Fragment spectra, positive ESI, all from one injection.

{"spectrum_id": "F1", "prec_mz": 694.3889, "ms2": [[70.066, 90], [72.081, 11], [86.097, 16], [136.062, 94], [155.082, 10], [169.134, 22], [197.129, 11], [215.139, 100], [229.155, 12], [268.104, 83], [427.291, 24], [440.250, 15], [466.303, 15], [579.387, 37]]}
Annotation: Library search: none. No confident formula. Low-mass fragments fit 169.134 C9H17N2O+, 155.082 C7H11N2O2+, 136.062 C5H6N5+. Often a marker: 136.062 (protonated adenine); isomers are possible. Collision energy 30.

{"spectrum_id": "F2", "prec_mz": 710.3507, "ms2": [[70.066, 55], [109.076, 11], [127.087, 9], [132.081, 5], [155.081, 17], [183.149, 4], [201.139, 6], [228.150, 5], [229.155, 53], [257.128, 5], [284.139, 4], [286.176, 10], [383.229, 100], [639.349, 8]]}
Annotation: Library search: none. No confident formula. Low-mass fragments fit 155.081 C7H11N2O2+, 127.087 C6H11N2O+, 109.076 C6H9N2+. Collision energy 30.

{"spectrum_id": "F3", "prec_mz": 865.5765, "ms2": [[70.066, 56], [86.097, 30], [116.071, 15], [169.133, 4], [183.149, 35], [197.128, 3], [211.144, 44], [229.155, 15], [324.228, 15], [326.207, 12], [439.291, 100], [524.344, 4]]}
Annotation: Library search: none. No confident formula. Low-mass fragments fit 116.071 C5H10NO2+, 86.097 C5H12N+. Often a marker: 86.097 (leucine or isoleucine immonium); isomers are possible. Collision energy 30.

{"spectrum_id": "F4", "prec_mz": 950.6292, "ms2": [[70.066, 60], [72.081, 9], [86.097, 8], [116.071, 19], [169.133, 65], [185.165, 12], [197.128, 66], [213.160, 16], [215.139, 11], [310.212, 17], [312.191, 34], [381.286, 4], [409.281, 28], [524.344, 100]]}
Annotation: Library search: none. No confident formula. Low-mass fragments fit 169.133 C9H17N2O+, 116.071 C5H10NO2+, 86.097 C5H12N+. Collision energy 30.

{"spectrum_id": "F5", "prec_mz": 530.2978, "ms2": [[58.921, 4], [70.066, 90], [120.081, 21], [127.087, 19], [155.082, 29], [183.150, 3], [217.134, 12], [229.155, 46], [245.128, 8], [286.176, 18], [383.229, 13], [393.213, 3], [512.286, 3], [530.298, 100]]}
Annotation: [M+H]+ of C27H39N5O6; a weak lead is CCC(C)C(NC(=O)C1CCCN1C(=O)CNC(=O)C1CCCN1C(=O)C(N)Cc1ccccc1)C(=O)O or something close to it. Class: Polypeptides. (p = 0.53). Collision energy 30.
Structure candidates for C27H39N5O6 [M+H]+, most likely first: CCC(C)C(NC(=O)C1CCCN1C(=O)CNC(=O)C1CCCN1C(=O)C(N)Cc1ccccc1)C(=O)O (40%); CC(C)CC(NC(=O)C1CCCN1C(=O)CNC(=O)C1CCCN1C(=O)C(N)Cc1ccccc1)C(=O)O (in silico) (4%); none of these (56%)
Peak assignments: m/z 530.298 C27H40N5O6+ (precursor); m/z 383.229 C18H31N4O5+; m/z 286.176 C13H24N3O4+; m/z 245.128 C14H17N2O2+; m/z 229.155 C11H21N2O3+; m/z 217.134 C13H17N2O+; m/z 155.082 C7H11N2O2+; m/z 127.087 C6H11N2O+; m/z 120.081 C8H10N+; m/z 70.066 C4H8N+

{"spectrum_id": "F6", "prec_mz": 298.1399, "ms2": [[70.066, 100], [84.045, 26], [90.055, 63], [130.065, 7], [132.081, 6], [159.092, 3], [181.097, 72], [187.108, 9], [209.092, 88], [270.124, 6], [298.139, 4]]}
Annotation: Ion C13H20N3O5+, likely [M+H]+ of C13H19N3O5; structure open. (p = 0.78). Collision energy 30.
Structure candidates for C13H19N3O5 [M+H]+, most likely first: CC(NC(=O)C1CCCN1C(=O)C1CCC(=O)N1)C(=O)O (in silico) (6%); CC(NC(=O)C1CCC(=O)N1)C(=O)N1CCCC1C(=O)O (in silico) (5%); none of these (89%)
Peak assignments: m/z 298.139 C13H20N3O5+ (precursor); m/z 209.092 C10H13N2O3+ (loss of C3H7NO2); m/z 187.108 C8H15N2O3+; m/z 181.097 C9H13N2O2+; m/z 132.081 C9H10N+; m/z 130.065 C9H8N+; m/z 90.055 C3H8NO2+; m/z 84.045 C4H6NO+; m/z 70.066 C4H8N+

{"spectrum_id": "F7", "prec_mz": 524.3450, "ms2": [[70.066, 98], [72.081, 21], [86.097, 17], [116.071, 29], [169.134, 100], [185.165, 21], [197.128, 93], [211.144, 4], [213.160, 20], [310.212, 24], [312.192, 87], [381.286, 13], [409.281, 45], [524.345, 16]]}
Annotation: [M+H]+ of C26H45N5O6; a weak lead is CC(C)CC(NC(=O)C(N)C(C)C)C(=O)N1CCCC1C(=O)NC(C(=O)N1CCCC1C(=O)O)C(C)C or something close to it. Class: Polypeptides. (p = 0.61). Collision energy 30.
Structure candidates for C26H45N5O6 [M+H]+, most likely first: CC(C)CC(NC(=O)C(N)C(C)C)C(=O)N1CCCC1C(=O)NC(C(=O)N1CCCC1C(=O)O)C(C)C (61%); CCC(C)C(NC(=O)C(N)C(C)C)C(=O)N1CCCC1C(=O)NC(C(=O)N1CCCC1C(=O)O)C(C)C (in silico) (3%); none of these (36%)
Peak assignments: m/z 524.345 C26H46N5O6+ (precursor); m/z 409.281 C21H37N4O4+; m/z 381.286 C20H37N4O3+; m/z 312.192 C15H26N3O4+; m/z 310.212 C16H28N3O3+; m/z 213.160 C11H21N2O2+; m/z 211.144 C11H19N2O2+; m/z 197.128 C10H17N2O2+; m/z 185.165 C10H21N2O+; m/z 169.134 C9H17N2O+; m/z 116.071 C5H10NO2+; m/z 86.097 C5H12N+; m/z 72.081 C4H10N+; m/z 70.066 C4H8N+

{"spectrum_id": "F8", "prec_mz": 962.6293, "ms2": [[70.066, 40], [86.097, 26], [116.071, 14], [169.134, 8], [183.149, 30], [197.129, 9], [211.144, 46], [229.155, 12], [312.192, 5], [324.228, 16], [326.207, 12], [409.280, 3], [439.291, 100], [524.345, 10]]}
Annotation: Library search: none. No confident formula. Low-mass fragments fit 169.134 C9H17N2O+, 116.071 C5H10NO2+. Collision energy 30.

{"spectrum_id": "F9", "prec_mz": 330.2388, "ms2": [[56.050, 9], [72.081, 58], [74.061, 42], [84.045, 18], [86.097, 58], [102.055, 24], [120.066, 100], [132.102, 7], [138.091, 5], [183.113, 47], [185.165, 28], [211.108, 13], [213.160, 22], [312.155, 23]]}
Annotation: Ion C16H32N3O4+, likely [M+H]+ of C16H31N3O4; structure open. (p = 0.82). Collision energy 30.
Structure candidates for C16H31N3O4 [M+H]+, most likely first: Leu-Val-Val, CC(C)CC(N)C(=O)NC(C(=O)NC(C(=O)O)C(C)C)C(C)C (11%); Ile-Val-Val, CCC(C)C(N)C(=O)NC(C(=O)NC(C(=O)O)C(C)C)C(C)C (8%); Val-Ile-Val, CCC(C)C(NC(=O)C(N)C(C)C)C(=O)NC(C(=O)O)C(C)C (7%); Val-Val-Ile, CCC(C)C(NC(=O)C(NC(=O)C(N)C(C)C)C(C)C)C(=O)O (6%); none of these (68%)
Peak assignments: m/z 213.160 C11H21N2O2+; m/z 185.165 C10H21N2O+; m/z 183.113 C9H15N2O2+; m/z 138.091 C8H12NO+; m/z 132.102 C6H14NO2+; m/z 120.066 C4H10NO3+; m/z 102.055 C4H8NO2+; m/z 86.097 C5H12N+; m/z 84.045 C4H6NO+; m/z 74.061 C3H8NO+; m/z 72.081 C4H10N+; m/z 56.050 C3H6N+

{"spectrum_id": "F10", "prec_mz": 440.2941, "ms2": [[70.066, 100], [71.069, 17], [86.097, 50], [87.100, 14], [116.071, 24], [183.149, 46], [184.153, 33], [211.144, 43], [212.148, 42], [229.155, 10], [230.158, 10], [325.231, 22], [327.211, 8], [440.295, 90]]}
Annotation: Ion C22H39N4O5+, likely [M+H]+ of C22H38N4O5; structure open. Class: Polypeptides. The selected precursor is its M+1 isotope peak. (p = 0.89). Collision energy 30.

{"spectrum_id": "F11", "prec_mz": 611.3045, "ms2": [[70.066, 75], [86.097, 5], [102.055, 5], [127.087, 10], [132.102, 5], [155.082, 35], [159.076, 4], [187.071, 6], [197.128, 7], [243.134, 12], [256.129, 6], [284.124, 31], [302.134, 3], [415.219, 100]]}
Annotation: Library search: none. No confident formula. Low-mass fragments fit 155.082 C7H11N2O2+, 132.102 C6H14NO2+, 127.087 C6H11N2O+. Collision energy 30.

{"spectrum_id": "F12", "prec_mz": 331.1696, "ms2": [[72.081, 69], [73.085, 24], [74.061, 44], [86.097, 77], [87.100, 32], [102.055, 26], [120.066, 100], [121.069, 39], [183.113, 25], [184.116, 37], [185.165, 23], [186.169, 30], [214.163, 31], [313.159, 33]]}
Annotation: Composition C14H24N3O6+; not identified further. The selected precursor is its M+1 isotope peak. (p = 0.94). Collision energy 30.

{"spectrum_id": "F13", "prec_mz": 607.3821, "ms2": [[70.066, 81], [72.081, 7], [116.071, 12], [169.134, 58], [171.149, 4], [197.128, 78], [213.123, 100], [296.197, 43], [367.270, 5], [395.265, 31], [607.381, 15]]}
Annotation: [M+H]+ of C30H50N6O7; a weak lead is CC(C)C(NC(=O)C1CCCN1)C(=O)NC(C(=O)NC(C(=O)N1CCCC1C(=O)N1CCCC1C(=O)O)C(C)C)C(C)C or something close to it. Class: Polypeptides. (p = 0.62). Collision energy 30.
Structure candidates for C30H50N6O7 [M+H]+, most likely first: CC(C)C(NC(=O)C1CCCN1)C(=O)NC(C(=O)NC(C(=O)N1CCCC1C(=O)N1CCCC1C(=O)O)C(C)C)C(C)C (62%); none of these (38%)
Peak assignments: m/z 607.381 C30H51N6O7+ (precursor); m/z 395.265 C20H35N4O4+; m/z 296.197 C15H26N3O3+; m/z 213.123 C10H17N2O3+; m/z 197.128 C10H17N2O2+; m/z 171.149 C9H19N2O+; m/z 169.134 C9H17N2O+; m/z 116.071 C5H10NO2+; m/z 72.081 C4H10N+; m/z 70.066 C4H8N+

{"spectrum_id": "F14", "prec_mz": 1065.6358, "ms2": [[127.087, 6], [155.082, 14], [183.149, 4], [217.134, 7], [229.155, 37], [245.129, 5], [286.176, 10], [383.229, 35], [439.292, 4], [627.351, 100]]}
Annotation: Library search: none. No confident formula. Low-mass fragments fit 155.082 C7H11N2O2+, 127.087 C6H11N2O+. Collision energy 30.

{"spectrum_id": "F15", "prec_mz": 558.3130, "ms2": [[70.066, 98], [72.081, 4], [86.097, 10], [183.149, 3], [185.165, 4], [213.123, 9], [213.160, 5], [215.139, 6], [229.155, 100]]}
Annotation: [M+H]+ of C25H43N5O9; a weak lead is CCC(C)C(NC(=O)C(CC(=O)O)NC(=O)C(CC(C)C)NC(=O)C1CCCN1C(=O)C(N)C(C)O)C(=O)O or something close to it. (p = 0.52). Collision energy 30.
Peak assignments: m/z 229.155 C11H21N2O3+; m/z 215.139 C10H19N2O3+; m/z 213.160 C11H21N2O2+; m/z 213.123 C10H17N2O3+; m/z 86.097 C5H12N+; m/z 70.066 C4H8N+
